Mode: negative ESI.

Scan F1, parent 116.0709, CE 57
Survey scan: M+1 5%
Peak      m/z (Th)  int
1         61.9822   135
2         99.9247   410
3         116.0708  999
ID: Best ion formula, uncertain: C5H10NO2-. This scan alone may not settle the call. Elutes at 3.4 min.

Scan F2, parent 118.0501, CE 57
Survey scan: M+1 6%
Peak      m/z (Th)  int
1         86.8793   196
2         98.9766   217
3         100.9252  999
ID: Best ion formula, uncertain: C4H8NO3-. Elutes at 3.4 min.

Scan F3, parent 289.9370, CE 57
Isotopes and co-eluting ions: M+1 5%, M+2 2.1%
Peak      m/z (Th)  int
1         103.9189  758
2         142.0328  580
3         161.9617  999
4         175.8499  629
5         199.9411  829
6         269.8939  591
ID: Likely inorganic or metal-containing ion. This scan alone may not settle the call. Confidence 0.78. Elutes at 3.4 min.

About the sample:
MS platform: Thermo Q Exactive HF hybrid Orbitrap
Material: bacterial growth medium
Medium: Brain Heart Infusion
Dose: 20 µM
Run type: medium control
Run details: sample source: bacterial growth media; factor: Clarithromycin
Dataset: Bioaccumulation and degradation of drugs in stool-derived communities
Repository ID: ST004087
